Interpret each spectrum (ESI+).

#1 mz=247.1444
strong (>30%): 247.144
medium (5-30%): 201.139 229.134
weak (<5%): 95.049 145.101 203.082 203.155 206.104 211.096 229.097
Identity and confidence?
Best ion formula, uncertain: C14H19N2O2+. This ion alone may not settle the call. Retention 217 s.
Peaks:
- m/z 95.049 C6H7O+
- m/z 145.101 C11H13+
- m/z 201.139 C13H17N2+
- m/z 203.082 C11H11N2O2+
- m/z 203.155 C13H19N2+
- m/z 229.134 C14H17N2O+
- m/z 247.144 C14H19N2O2+ precursor

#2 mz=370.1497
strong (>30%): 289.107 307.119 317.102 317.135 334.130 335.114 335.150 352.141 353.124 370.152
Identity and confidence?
Neutral losses: NH3 to 353.124, H2O + NH3 to 335.114, 2 H2O to 334.130. No formula scored well. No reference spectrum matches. Retention 211 s.

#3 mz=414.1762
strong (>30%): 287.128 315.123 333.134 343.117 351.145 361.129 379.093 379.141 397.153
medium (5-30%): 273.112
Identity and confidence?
C19H28NO9+; most likely C19H24O9 as [M+NH4]+. No structure assigned. Retention 239 s.
Peaks:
- m/z 273.112 C16H17O4+
- m/z 287.128 C17H19O4+
- m/z 315.123 C18H19O5+
- m/z 333.134 C18H21O6+
- m/z 343.117 C19H19O6+
- m/z 351.145 C18H23O7+
- m/z 361.129 C19H21O7+

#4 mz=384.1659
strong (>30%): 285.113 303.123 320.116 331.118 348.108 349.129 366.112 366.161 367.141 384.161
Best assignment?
Neutral losses: H2O + NH3 to 349.129. No formula scored well. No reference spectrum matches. Retention 211 s.

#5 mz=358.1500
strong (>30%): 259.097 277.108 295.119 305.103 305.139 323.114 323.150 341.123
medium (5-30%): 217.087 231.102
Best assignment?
C16H24NO8+; most likely C16H20O8 as [M+NH4]+. No structure assigned. Retention 231 s.
Peaks:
- m/z 217.087 C13H13O3+
- m/z 231.102 C14H15O3+
- m/z 259.097 C15H15O4+
- m/z 277.108 C15H17O5+
- m/z 295.119 C15H19O6+
- m/z 305.103 C16H17O6+
- m/z 341.123 C16H21O8+

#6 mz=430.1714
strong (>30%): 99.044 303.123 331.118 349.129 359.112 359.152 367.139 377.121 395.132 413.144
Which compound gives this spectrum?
Ion formula C19H28NO10+; adduct and structure open. Retention 241 s.
Peaks:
- m/z 99.044 C5H7O2+
- m/z 303.123 C17H19O5+
- m/z 331.118 C18H19O6+
- m/z 349.129 C18H21O7+
- m/z 359.112 C19H19O7+
- m/z 367.139 C18H23O8+
- m/z 413.144 C19H25O10+

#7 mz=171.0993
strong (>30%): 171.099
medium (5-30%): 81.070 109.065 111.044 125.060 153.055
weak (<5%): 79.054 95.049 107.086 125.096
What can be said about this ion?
Small ions: 125.060 C7H9O2+, 111.044 C6H7O2+, 95.049 C6H7O+. No formula scored well. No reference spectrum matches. Retention 189 s.

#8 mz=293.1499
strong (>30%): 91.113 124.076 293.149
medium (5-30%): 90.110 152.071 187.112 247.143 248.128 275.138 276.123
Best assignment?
Ion formula C15H21N2O4+; adduct and structure open. This scan alone may not settle the call. Retention 242 s.
Peaks:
- m/z 124.076 C7H10NO+
- m/z 152.071 C8H10NO2+
- m/z 187.112 C13H15O+
- m/z 248.128 C14H18NO3+
- m/z 275.138 C15H19N2O3+
- m/z 276.123 C15H18NO4+
- m/z 293.149 C15H21N2O4+ precursor

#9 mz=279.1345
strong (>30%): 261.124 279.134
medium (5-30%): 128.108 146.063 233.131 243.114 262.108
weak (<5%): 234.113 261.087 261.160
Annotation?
Best ion formula, uncertain: C14H19N2O4+. Retention 183 s.
Peaks:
- m/z 128.108 C7H14NO+
- m/z 234.113 C13H16NO3+
- m/z 261.124 C14H17N2O3+
- m/z 262.108 C14H16NO4+
- m/z 279.134 C14H19N2O4+ precursor

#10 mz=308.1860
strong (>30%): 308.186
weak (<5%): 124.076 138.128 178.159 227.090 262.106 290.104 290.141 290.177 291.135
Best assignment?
Best ion formula, uncertain: C17H26NO4+. This scan alone may not settle the call. Retention 193 s.

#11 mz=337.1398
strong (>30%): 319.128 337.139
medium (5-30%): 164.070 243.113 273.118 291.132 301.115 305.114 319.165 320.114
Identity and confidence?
Best ion formula, uncertain: C16H21N2O6+. Retention 193 s.

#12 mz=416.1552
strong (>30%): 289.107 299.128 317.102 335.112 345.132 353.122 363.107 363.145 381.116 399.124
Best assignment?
C18H26NO10+; most likely C18H22O10 as [M+NH4]+. No structure assigned. Retention 213 s.
Peaks:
- m/z 289.107 C16H17O5+
- m/z 317.102 C17H17O6+
- m/z 335.112 C17H19O7+
- m/z 363.107 C18H19O8+

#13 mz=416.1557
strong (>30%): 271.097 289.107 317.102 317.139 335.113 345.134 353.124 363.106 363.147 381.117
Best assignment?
C18H26NO10+; most likely C18H22O10 as [M+NH4]+. No structure assigned. Retention 204 s.
Peaks:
- m/z 271.097 C16H15O4+
- m/z 289.107 C16H17O5+
- m/z 317.102 C17H17O6+
- m/z 335.113 C17H19O7+
- m/z 353.124 C17H21O8+

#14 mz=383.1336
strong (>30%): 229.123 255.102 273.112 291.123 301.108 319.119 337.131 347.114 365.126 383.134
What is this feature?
C18H23O9+; most likely C18H22O9 as [M+H]+. No structure assigned. Retention 220 s.
Peaks:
- m/z 229.123 C15H17O2+
- m/z 255.102 C16H15O3+
- m/z 273.112 C16H17O4+
- m/z 291.123 C16H19O5+
- m/z 301.108 C17H17O5+
- m/z 383.134 C18H23O9+ precursor

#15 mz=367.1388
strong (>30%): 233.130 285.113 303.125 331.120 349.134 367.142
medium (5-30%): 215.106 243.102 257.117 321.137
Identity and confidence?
C18H23O8+; most likely C18H22O8 as [M+H]+. No structure assigned. Retention 230 s.
Peaks:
- m/z 215.106 C14H15O2+
- m/z 243.102 C15H15O3+
- m/z 257.117 C16H17O3+
- m/z 285.113 C17H17O4+
- m/z 367.142 C18H23O8+ precursor

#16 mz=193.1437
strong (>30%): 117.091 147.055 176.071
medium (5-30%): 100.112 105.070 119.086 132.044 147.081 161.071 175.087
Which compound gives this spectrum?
C9H21O4+; most likely C9H20O4 as [M+H]+. No structure assigned. Retention 207 s.

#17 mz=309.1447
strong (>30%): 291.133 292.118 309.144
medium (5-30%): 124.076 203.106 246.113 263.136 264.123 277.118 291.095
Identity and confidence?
Ion formula C15H21N2O5+; adduct and structure open. Retention 213 s.
Peaks:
- m/z 124.076 C7H10NO+
- m/z 203.106 C13H15O2+
- m/z 246.113 C14H16NO3+
- m/z 264.123 C14H18NO4+
- m/z 277.118 C14H17N2O4+
- m/z 292.118 C15H18NO5+
- m/z 309.144 C15H21N2O5+ precursor

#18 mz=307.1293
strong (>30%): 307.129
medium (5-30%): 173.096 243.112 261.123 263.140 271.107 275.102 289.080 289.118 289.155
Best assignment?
Best ion formula, uncertain: C15H19N2O5+. Retention 187 s.
Peaks:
- m/z 173.096 C12H13O+
- m/z 261.123 C14H17N2O3+
- m/z 275.102 C14H15N2O4+
- m/z 289.118 C15H17N2O4+
- m/z 307.129 C15H19N2O5+ precursor

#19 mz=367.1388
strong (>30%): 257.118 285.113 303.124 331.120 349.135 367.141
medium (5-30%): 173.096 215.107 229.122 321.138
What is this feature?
Neutral losses: CH2O2 + H2O to 303.124. No formula scored well. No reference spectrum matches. Retention 236 s.

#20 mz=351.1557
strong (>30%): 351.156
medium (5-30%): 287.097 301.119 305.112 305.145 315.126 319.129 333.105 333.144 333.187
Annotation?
Best ion formula, uncertain: C17H23N2O6+. Retention 182 s.
Peaks:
- m/z 301.119 C16H17N2O4+
- m/z 319.129 C16H19N2O5+
- m/z 333.144 C17H21N2O5+
- m/z 351.156 C17H23N2O6+ precursor

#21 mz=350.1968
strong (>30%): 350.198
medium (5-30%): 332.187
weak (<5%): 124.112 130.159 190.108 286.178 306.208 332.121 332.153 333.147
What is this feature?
Best ion formula, uncertain: C19H28NO5+. Retention 183 s.

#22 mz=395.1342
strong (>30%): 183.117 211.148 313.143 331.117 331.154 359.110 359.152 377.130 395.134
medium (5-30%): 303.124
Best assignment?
C19H23O9+; most likely C19H22O9 as [M+H]+. No structure assigned. Retention 246 s.
Peaks:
- m/z 183.117 C14H15+
- m/z 211.148 C16H19+
- m/z 303.124 C17H19O5+
- m/z 331.117 C18H19O6+
- m/z 395.134 C19H23O9+ precursor

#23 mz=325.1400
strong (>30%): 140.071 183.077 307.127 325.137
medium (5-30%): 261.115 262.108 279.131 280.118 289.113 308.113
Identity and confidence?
Best ion formula, uncertain: C15H21N2O6+. This scan alone may not settle the call. Retention 206 s.
Peaks:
- m/z 140.071 C7H10NO2+
- m/z 183.077 C8H11N2O3+
- m/z 262.108 C14H16NO4+
- m/z 280.118 C14H18NO5+
- m/z 308.113 C15H18NO6+
- m/z 325.137 C15H21N2O6+ precursor

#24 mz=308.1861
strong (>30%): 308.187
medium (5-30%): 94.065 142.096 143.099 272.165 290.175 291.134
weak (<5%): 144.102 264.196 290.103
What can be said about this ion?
Best ion formula, uncertain: C17H26NO4+. Retention 199 s.
Peaks:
- m/z 94.065 C6H8N+
- m/z 264.196 C16H26NO2+
- m/z 272.165 C17H22NO2+
- m/z 290.175 C17H24NO3+
- m/z 308.187 C17H26NO4+ precursor

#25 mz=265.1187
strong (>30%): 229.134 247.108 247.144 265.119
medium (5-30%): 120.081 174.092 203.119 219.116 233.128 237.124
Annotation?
Ion formula C13H17N2O4+; adduct and structure open. Retention 182 s.

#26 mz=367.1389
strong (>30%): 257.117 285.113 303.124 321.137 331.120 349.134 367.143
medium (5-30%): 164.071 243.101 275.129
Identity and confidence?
No formula scored well. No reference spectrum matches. Retention 224 s.

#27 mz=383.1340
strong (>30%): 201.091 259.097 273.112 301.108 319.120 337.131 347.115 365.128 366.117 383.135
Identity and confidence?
C18H23O9+; most likely C18H22O9 as [M+H]+. No structure assigned. Retention 205 s.
Peaks:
- m/z 201.091 C13H13O2+
- m/z 259.097 C15H15O4+
- m/z 273.112 C16H17O4+
- m/z 301.108 C17H17O5+
- m/z 383.135 C18H23O9+ precursor

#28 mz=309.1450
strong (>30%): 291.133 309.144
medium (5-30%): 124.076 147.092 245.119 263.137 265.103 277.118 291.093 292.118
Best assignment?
Best ion formula, uncertain: C15H21N2O5+. Retention 208 s.
Peaks:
- m/z 124.076 C7H10NO+
- m/z 147.092 C9H11N2+
- m/z 277.118 C14H17N2O4+
- m/z 291.133 C15H19N2O4+
- m/z 292.118 C15H18NO5+
- m/z 309.144 C15H21N2O5+ precursor

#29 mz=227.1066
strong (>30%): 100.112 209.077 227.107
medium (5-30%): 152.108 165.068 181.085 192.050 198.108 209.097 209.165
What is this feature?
Best ion formula, uncertain: C15H15O2+. The call may need more than this one scan. Retention 200 s.

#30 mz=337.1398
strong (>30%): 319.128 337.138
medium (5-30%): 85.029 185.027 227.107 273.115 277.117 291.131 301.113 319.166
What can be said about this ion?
Small ions: 85.029 C4H5O2+. No formula scored well. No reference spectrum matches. Retention 202 s.

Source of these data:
Source given for the study: environmental samples
Mass spectrometer: Q Exactive
Time: initial
Material: seawater dissolved organic matter extract
Extract: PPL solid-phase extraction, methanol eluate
Setting: dark incubation experiment
Project: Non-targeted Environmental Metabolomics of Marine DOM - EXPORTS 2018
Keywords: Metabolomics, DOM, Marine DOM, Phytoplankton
